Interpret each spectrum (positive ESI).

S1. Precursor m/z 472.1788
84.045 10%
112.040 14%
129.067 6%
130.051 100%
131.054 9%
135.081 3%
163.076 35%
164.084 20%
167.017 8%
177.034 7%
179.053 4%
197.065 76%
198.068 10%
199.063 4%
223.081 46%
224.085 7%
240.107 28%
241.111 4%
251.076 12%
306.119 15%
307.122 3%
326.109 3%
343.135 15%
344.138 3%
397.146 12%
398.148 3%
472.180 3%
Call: Neutral losses: C2H5NO2 to 397.146, C5H7NO3 to 343.135. Tentatively CC(C)(C)c1cc(O)c(SCC(NC(=O)CCC(N)C(=O)O)C(=O)NCC(=O)O)cc1O or a related isomer (C20H29N3O8S, [M+H]+). Likely class: Carboxylic acids and derivatives. RT = 217 s.
Candidates for C20H29N3O8S [M+H]+, with the chance of each: CC(C)(C)c1cc(O)c(SCC(NC(=O)CCC(N)C(=O)O)C(=O)NCC(=O)O)cc1O (0.12); other (0.88)

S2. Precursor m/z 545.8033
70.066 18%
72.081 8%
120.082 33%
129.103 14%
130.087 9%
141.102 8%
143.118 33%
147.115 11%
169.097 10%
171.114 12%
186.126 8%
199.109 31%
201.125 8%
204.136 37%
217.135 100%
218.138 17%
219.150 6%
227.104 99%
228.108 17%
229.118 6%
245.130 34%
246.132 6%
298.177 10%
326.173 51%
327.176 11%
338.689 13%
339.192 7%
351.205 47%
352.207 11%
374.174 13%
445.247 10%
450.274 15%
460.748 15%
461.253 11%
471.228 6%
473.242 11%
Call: Low-mass fragments fit 120.082 C8H10N+, 72.081 C4H10N+, 70.066 C4H8N+. Possible markers: 120.082 (phenylalanine immonium), 70.066 (proline immonium). No formula scored well. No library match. RT = 225 s

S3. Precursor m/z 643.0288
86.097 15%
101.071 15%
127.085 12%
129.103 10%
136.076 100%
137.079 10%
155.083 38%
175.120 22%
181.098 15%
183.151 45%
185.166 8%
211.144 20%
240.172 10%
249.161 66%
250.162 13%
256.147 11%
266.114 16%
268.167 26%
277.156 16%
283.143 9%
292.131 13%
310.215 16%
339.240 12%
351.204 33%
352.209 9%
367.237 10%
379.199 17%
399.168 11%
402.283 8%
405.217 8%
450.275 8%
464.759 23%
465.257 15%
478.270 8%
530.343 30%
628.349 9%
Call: Low-mass fragments fit 101.071 C4H9N2O+, 86.097 C5H12N+. No formula scored well. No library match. RT = 236 s

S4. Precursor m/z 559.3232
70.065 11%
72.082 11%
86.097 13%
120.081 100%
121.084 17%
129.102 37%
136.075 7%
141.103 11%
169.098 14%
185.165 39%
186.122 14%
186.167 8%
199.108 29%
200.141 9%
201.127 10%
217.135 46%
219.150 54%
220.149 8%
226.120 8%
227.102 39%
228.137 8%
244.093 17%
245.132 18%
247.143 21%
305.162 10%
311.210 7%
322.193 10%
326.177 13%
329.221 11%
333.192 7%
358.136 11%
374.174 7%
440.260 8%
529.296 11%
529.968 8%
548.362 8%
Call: Low-mass fragments fit 120.081 C8H10N+, 86.097 C5H12N+, 72.082 C4H10N+, 70.065 C4H8N+. Possible markers: 120.081 (phenylalanine immonium). No formula scored well. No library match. RT = 234 s

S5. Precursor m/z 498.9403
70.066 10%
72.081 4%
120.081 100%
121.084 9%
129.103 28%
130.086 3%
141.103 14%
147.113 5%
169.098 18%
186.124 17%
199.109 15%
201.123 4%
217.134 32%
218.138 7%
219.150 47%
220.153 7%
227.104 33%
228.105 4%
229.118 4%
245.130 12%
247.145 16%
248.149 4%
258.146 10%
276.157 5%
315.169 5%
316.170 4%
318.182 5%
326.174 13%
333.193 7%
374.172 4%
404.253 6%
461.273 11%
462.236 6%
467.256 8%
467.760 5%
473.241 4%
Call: Low-mass fragments fit 141.103 C7H13N2O+, 120.081 C8H10N+, 70.066 C4H8N+. Possible markers: 120.081 (phenylalanine immonium). No formula scored well. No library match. RT = 234 s

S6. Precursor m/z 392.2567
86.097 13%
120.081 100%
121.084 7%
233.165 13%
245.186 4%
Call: Peaks explained: 245.186 C12H25N2O3+, 233.165 C14H21N2O+, 120.081 C8H10N+, 86.097 C5H12N+. Tentatively Phe-Leu-Ile, CCC(C)C(NC(=O)C(CC(C)C)NC(=O)C(N)Cc1ccccc1)C(=O)O or a related isomer (C21H33N3O4, [M+H]+). RT = 230 s

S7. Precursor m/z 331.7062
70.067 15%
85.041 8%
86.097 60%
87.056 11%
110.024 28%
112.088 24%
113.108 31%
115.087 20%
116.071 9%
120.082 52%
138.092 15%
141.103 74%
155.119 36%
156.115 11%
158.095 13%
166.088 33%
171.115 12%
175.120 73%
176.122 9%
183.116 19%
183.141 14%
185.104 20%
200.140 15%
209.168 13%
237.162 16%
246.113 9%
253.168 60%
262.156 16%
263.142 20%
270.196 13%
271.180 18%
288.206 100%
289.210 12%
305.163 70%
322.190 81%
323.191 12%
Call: Low-mass fragments fit 120.082 C8H10N+, 116.071 C5H10NO2+, 115.087 C5H11N2O+, 113.108 C6H13N2+, 110.024 C5H4NO2+, 87.056 C3H7N2O+, 86.097 C5H12N+. Possible markers: 120.082 (phenylalanine immonium), 86.097 (leucine or isoleucine immonium). No formula scored well. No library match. RT = 214 s

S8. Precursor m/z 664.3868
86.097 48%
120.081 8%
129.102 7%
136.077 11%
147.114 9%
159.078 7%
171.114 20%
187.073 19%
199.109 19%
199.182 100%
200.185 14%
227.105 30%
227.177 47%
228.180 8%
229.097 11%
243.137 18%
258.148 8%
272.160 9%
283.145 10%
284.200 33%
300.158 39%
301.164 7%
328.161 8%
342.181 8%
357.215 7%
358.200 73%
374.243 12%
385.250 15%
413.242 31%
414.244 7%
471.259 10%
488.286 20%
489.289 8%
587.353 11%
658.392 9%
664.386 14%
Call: Ion formula probably C35H50N7O6+. This spectrum alone may not be enough to confirm it. RT = 221 s

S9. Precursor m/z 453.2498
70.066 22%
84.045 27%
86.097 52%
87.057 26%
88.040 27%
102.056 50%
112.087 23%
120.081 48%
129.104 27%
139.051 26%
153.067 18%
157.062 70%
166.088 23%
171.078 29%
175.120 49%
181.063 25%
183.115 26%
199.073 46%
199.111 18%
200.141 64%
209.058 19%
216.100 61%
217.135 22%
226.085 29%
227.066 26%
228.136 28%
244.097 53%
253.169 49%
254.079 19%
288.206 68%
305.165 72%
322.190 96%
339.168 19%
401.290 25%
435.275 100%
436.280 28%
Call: Low-mass fragments fit 129.104 C6H13N2O+, 120.081 C8H10N+, 102.056 C4H8NO2+, 88.040 C3H6NO2+, 87.057 C3H7N2O+, 86.097 C5H12N+, 84.045 C4H6NO+, 70.066 C4H8N+. Possible markers: 120.081 (phenylalanine immonium), 86.097 (leucine or isoleucine immonium), 84.045 (glutamate or glutamine fragment). No formula scored well. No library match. RT = 216 s

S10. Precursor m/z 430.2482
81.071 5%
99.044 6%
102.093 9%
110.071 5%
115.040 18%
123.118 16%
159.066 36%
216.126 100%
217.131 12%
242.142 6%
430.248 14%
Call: Assigned ions: 159.066 C7H11O4+, 123.118 C9H15+, 115.040 C5H7O3+, 99.044 C5H7O2+. Composition C21H36NO8+; not identified further. Some main peaks are unassigned, so the spectrum may be mixed. RT = 208 s

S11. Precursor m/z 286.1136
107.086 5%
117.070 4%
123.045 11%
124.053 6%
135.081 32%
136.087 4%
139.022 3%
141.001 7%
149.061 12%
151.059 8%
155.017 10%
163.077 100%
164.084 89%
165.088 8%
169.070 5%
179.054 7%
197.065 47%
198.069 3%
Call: Low-mass fragments fit 123.045 C7H7O2+, 107.086 C8H11+. Ranked ion formulas (unconfirmed): C13H20NO4S+ (score 0.20, explains 87%). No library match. RT = 204 s

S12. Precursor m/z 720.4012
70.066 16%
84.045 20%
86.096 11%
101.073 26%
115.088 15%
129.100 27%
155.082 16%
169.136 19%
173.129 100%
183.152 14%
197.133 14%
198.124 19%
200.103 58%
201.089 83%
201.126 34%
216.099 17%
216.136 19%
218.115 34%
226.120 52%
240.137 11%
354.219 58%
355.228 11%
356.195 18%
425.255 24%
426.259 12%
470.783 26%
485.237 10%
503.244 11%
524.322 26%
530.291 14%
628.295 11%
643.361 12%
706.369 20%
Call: Low-mass fragments fit 115.088 C5H11N2O+, 86.096 C5H12N+, 84.045 C4H6NO+, 70.066 C4H8N+. Possible markers: 84.045 (glutamate or glutamine fragment), 70.066 (proline immonium). No formula scored well. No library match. RT = 221 s

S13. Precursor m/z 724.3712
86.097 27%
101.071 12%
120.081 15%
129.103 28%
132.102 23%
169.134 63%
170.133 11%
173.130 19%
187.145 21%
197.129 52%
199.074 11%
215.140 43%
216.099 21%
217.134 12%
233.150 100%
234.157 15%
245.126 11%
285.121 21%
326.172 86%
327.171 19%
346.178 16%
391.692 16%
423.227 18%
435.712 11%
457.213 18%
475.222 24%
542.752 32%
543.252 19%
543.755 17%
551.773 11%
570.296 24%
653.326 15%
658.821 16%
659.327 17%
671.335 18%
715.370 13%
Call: Low-mass fragments fit 129.103 C6H13N2O+, 120.081 C8H10N+, 101.071 C4H9N2O+, 86.097 C5H12N+. Possible markers: 120.081 (phenylalanine immonium), 86.097 (leucine or isoleucine immonium). No formula scored well. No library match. RT = 233 s

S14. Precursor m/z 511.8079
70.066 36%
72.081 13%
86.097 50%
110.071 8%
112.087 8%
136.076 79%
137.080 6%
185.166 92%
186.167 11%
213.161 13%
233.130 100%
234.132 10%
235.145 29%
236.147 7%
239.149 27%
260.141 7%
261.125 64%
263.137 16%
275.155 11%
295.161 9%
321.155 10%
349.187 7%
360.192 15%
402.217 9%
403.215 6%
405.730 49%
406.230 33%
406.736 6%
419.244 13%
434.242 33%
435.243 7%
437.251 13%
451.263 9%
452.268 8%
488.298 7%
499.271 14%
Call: Low-mass fragments fit 86.097 C5H12N+, 72.081 C4H10N+, 70.066 C4H8N+. Possible markers: 86.097 (leucine or isoleucine immonium), 70.066 (proline immonium). No formula scored well. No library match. RT = 232 s

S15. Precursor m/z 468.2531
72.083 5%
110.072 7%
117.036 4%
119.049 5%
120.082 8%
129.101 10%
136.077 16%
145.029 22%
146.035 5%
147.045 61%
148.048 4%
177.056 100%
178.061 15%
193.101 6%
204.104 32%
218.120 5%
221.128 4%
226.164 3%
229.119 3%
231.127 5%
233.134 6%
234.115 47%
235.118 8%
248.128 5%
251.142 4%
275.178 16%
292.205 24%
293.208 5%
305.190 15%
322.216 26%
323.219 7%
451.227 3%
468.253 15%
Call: Fragment formulas: 292.205 C21H26N+, 204.104 C12H14NO2+, 177.056 C10H9O3+, 147.045 C9H7O2+, 145.029 C9H5O2+, 136.077 C8H10NO+. Tentatively COc1cc(C=CC(=O)NCCCCNCCCNC(=O)C=Cc2ccc(O)cc2)ccc1O or a related isomer (C26H33N3O5, [M+H]+). RT = 203 s.
Candidates for C26H33N3O5 [M+H]+, with the chance of each: COc1cc(C=CC(=O)NCCCCNCCCNC(=O)C=Cc2ccc(O)cc2)ccc1O (0.07); COc1cc(C=CC(=O)NCCCNCCCCNC(=O)C=Cc2ccc(O)cc2)ccc1O (0.05); COc1cc(C=CC(=O)N(CCCCN)CCCNC(=O)C=Cc2ccc(O)cc2)ccc1O (0.04); COc1cc(C=CC(=O)N(CCCN)CCCCNC(=O)C=Cc2ccc(O)cc2)ccc1O (0.04); COc1cc(C=CC(=O)NCCCN(CCCCN)C(=O)C=Cc2ccc(O)cc2)ccc1O (0.03); other (0.77)

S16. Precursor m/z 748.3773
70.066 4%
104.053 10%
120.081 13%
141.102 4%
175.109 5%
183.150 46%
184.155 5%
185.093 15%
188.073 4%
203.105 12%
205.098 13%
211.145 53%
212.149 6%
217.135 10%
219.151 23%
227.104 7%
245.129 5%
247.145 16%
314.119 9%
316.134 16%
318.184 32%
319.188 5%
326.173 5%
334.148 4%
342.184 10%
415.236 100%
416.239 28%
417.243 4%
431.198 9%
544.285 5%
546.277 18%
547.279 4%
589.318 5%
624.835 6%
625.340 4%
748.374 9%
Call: Tentatively CSCCC(NC(=O)C(NC(=O)C(N)C(C)O)C(C)O)C(=O)N1CCCC1C(=O)NC(CC(C)C)C(=O)NC(Cc1c[nH]c2ccccc12)C(=O)O or a related isomer (C35H53N7O9S, [M+H]+). RT = 236 s.
Candidates for C35H53N7O9S [M+H]+, with the chance of each: CSCCC(NC(=O)C(NC(=O)C(N)C(C)O)C(C)O)C(=O)N1CCCC1C(=O)NC(CC(C)C)C(=O)NC(Cc1c[nH]c2ccccc12)C(=O)O (0.55); CCC(C)C(NC(=O)C1CCCN1C(=O)C(CCSC)NC(=O)C(NC(=O)C(N)C(C)O)C(C)O)C(=O)NC(Cc1c[nH]c2ccccc12)C(=O)O (in silico) (0.05); other (0.40)

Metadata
Organism or sample type: Mus musculus
Mass spectrometer: impact
Method: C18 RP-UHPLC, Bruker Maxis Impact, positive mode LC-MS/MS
Keywords: GNPS, Metabolomics, mus musculus
